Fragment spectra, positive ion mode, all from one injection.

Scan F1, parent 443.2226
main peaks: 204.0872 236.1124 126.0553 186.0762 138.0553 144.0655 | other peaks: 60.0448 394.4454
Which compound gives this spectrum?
Candidate ion formulas, none certain: C17H35N2O11+ 0.25. Small ions: 144.0655 C6H10NO3+, 138.0553 C7H8NO2+, 126.0553 C6H8NO2+, 60.0448 C2H6NO+. tR 20 s.

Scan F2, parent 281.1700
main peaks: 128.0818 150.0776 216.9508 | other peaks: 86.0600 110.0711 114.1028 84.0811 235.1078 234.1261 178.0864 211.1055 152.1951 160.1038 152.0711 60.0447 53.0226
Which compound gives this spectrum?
Small ions: 128.0818 C5H10N3O+, 114.1028 C5H12N3+, 110.0711 C5H8N3+, 86.0600 C4H8NO+, 84.0811 C5H10N+. tR 21 s.

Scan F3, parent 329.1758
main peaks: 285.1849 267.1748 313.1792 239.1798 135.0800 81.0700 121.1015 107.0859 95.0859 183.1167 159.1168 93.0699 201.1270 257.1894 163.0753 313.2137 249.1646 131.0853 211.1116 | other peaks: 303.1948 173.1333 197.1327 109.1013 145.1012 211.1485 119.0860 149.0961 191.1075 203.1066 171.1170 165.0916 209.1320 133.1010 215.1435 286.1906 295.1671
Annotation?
Best ion formula, uncertain: C20H25O4+. Another ion of the same compound would help confirm this. (p = 0.51). tR 227 s.

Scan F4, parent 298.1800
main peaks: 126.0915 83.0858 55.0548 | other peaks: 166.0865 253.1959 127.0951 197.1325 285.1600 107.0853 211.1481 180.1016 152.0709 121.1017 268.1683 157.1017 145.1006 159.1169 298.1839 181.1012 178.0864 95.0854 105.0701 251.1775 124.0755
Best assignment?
Fragment formulas: 166.0865 C9H12NO2+, 126.0915 C7H12NO+, 83.0858 C6H11+, 55.0548 C4H7+. Best ion formula, uncertain: C19H24NO2+. (p = 0.82). tR 231 s.

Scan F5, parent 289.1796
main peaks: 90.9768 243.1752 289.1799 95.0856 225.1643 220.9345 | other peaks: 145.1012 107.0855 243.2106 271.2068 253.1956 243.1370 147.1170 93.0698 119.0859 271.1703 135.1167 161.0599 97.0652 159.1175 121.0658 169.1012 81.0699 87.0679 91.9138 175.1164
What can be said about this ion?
Main product ions: 243.1752 C17H23O+, 225.1643 C17H21+, 95.0856 C7H11+. Ion formula C18H25O3+; adduct and structure open. tR 236 s.

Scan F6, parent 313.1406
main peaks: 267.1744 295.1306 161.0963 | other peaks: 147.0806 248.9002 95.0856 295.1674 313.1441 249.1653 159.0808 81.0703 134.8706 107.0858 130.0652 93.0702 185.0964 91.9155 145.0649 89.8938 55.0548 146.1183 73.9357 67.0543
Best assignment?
Best ion formula, uncertain: C17H22NaO4+. This scan alone may not settle the call. tR 254 s.

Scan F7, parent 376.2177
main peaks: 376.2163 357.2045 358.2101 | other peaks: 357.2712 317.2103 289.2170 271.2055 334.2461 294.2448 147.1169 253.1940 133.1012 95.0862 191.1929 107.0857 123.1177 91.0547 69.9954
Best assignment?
C20H32NaO5+; most likely C20H32O5 as [M+Na]+. No structure assigned. What was isolated is the M+1 isotope of that ion. (p = 0.91). tR 272 s.

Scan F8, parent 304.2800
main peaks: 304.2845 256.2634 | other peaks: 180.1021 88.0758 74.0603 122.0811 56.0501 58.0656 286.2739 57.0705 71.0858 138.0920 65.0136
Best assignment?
Small ions: 88.0758 C4H10NO+, 74.0603 C3H8NO+, 58.0656 C3H8N+, 57.0705 C4H9+, 56.0501 C3H6N+. tR 322 s.

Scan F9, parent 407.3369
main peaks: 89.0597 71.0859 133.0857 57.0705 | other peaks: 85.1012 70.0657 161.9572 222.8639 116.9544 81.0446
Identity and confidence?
Small ions: 89.0597 C4H9O2+, 85.1012 C6H13+, 71.0859 C5H11+, 70.0657 C4H8N+, 57.0705 C4H9+. Possible markers: 89.0597 (polyethylene glycol unit). tR 428 s.

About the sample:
Sample origin: Rattus norvegicus
Mass spectrometer: Q Exactive
Preparation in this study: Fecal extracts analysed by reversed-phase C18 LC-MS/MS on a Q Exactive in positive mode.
Material: feces
Treatment: control diet
Setting: normal light-dark cycle
Project: ONR Primary - Rat - fecal
